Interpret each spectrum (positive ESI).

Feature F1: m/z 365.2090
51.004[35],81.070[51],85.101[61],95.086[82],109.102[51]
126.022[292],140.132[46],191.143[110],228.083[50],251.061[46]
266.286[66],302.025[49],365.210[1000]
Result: Tentative composition C22H30NaO3+. This scan alone may not settle the call. RT = 6.5 min

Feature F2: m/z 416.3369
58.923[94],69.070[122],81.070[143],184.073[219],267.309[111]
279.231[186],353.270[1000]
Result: Tentative composition C23H46NO5+. Another ion of the same compound would help confirm this. Confidence 0.60. RT = 6.5 min.
Annotated peaks: 69.070 = C5H9+; 81.070 = C6H9+; 184.073 = C9H12O4+•; 353.270 = C21H37O4+ loss of C2H9NO

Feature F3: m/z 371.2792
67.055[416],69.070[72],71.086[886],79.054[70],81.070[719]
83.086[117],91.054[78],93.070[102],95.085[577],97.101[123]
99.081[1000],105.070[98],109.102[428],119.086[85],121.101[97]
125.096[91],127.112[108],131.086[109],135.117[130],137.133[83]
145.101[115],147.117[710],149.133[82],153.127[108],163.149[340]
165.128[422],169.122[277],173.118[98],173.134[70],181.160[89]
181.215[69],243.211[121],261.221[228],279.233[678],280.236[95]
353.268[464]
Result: A weak lead: MG 18:2;O, C21H38O5, [M+H]+. Confidence 0.69. RT = 6.4 min.
Annotated peaks: 67.055 = C5H7+; 69.070 = C5H9+; 71.086 = C5H11+; 79.054 = C6H7+; 81.070 = C6H9+; 83.086 = C6H11+; 91.054 = C7H7+; 93.070 = C7H9+; 95.085 = C7H11+; 97.101 = C7H13+; 99.081 = C6H11O+; 105.070 = C8H9+; 109.102 = C8H13+; 119.086 = C9H11+; 121.101 = C9H13+; 125.096 = C8H13O+; 127.112 = C8H15O+; 131.086 = C10H11+; 135.117 = C10H15+; 137.133 = C10H17+; 145.101 = C11H13+; 147.117 = C11H15+; 149.133 = C11H17+; 153.127 = C10H17O+; 163.149 = C12H19+; 165.128 = C11H17O+; 169.122 = C10H17O2+; 173.118 = C9H17O3+; 173.134 = C13H17+; 181.160 = C12H21O+; 243.211 = C18H27+; 261.221 = C18H29O+; 279.233 = C18H31O2+ loss of C3H8O3; 353.268 = C21H37O4+ loss of H2O

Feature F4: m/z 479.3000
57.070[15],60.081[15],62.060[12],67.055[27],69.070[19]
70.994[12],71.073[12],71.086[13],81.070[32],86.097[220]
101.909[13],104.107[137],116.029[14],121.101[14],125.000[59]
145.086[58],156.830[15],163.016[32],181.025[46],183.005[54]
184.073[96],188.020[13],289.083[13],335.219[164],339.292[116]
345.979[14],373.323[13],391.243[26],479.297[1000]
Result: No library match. No formula scored well. By mass alone: 145.086 C7H13O3+, 121.101 C9H13+, 104.107 C5H14NO+, 86.097 C5H12N+, 81.070 C6H9+, 71.086 C5H11+, 69.070 C5H9+, 67.055 C5H7+, 62.060 C2H8NO+, 60.081 C3H10N+, 57.070 C4H9+. Commonly read as 104.107 (choline), though other structures fit. RT = 6.4 min

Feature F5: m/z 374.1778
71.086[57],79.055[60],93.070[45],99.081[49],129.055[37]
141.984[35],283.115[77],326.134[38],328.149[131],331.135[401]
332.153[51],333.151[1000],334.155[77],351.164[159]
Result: Reads as metal adduct ion. Confidence 0.58. RT = 6.3 min

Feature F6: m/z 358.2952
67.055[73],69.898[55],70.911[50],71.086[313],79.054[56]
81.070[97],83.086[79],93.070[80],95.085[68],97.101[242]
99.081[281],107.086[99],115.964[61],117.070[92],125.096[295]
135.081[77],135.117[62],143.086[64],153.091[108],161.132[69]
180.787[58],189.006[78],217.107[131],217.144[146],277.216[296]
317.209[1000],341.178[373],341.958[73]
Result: Tentative composition C20H40NO4+. Confidence 0.52. RT = 6.5 min.
Annotated peaks: 67.055 = C5H7+; 71.086 = C5H11+; 79.054 = C6H7+; 81.070 = C6H9+; 83.086 = C6H11+; 93.070 = C7H9+; 95.085 = C7H11+; 97.101 = C7H13+; 99.081 = C6H11O+; 107.086 = C8H11+; 117.070 = C9H9+; 125.096 = C8H13O+; 135.081 = C9H11O+; 135.117 = C10H15+; 143.086 = C11H11+; 153.091 = C9H13O2+; 161.132 = C12H17+; 217.144 = C11H21O4+; 277.216 = C18H29O2+ loss of C2H11NO2

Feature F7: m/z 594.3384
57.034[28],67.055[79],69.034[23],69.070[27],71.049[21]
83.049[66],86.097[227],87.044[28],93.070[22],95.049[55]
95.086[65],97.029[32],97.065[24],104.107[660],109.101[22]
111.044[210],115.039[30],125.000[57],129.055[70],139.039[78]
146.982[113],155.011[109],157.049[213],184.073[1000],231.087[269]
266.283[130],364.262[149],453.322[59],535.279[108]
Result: Tentative composition C28H53NO10P+. This scan alone may not settle the call. Confidence 0.81. RT = 6.5 min.
Annotated peaks: 67.055 = C5H7+; 83.049 = C5H7O+; 86.097 = C5H12N+; 95.049 = C6H7O+; 95.086 = C7H11+; 104.107 = C5H14NO+; 111.044 = C6H7O2+; 125.000 = C2H6O4P+; 129.055 = C6H9O3+; 139.039 = C7H7O3+; 155.011 = C3H8O5P+; 157.049 = C7H9O4+; 184.073 = C5H15NO4P+; 231.087 = C10H15O6+; 364.262 = C18H39NO4P+; 453.322 = C26H45O6+

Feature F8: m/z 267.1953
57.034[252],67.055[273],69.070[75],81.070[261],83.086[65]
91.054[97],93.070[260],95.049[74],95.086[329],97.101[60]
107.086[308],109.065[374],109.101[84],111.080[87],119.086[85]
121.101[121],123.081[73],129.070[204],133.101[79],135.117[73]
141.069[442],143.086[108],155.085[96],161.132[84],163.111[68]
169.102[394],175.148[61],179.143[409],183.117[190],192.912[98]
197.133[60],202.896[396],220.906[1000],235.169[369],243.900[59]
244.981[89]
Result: Tentative composition C16H27O3+. Confidence 0.80. RT = 6.4 min.
Annotated peaks: 57.034 = C3H5O+; 67.055 = C5H7+; 69.070 = C5H9+; 81.070 = C6H9+; 83.086 = C6H11+; 91.054 = C7H7+; 93.070 = C7H9+; 95.049 = C6H7O+; 95.086 = C7H11+; 97.101 = C7H13+; 107.086 = C8H11+; 109.065 = C7H9O+; 109.101 = C8H13+; 111.080 = C7H11O+; 119.086 = C9H11+; 121.101 = C9H13+; 123.081 = C8H11O+; 129.070 = C10H9+; 133.101 = C10H13+; 135.117 = C10H15+; 141.069 = C11H9+; 143.086 = C11H11+; 161.132 = C12H17+; 163.111 = C11H15O+; 169.102 = C13H13+ loss of C3H14O3; 175.148 = C13H19+ loss of C3H8O3; 179.143 = C12H19O+ loss of C4H8O2; 183.117 = C14H15+ loss of C2H12O3; 197.133 = C15H17+ loss of CH10O3; 235.169 = C15H23O2+ loss of CH4O
Candidates for C16H26O3 [M+H]+, with the chance of each: Juvenile hormone II acid, CCC1(C)OC1CCC(C)=CCCC(C)=CC(=O)O, p=0.06; C=C(CCC(=O)OC)C1CC(C)(C)C1CCC(C)=O, p=0.04; COC1CCC(C)=CCC(C)(C)C=CC(=O)C1CO, p=0.03; something else, p=0.87

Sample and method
Organism: Mus musculus
Acquired on: Q Exactive
Preparation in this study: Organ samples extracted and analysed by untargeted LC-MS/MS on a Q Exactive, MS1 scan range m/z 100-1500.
Sex: female
Material: lung
Study: ABX 3D Mouse Plates 22-28
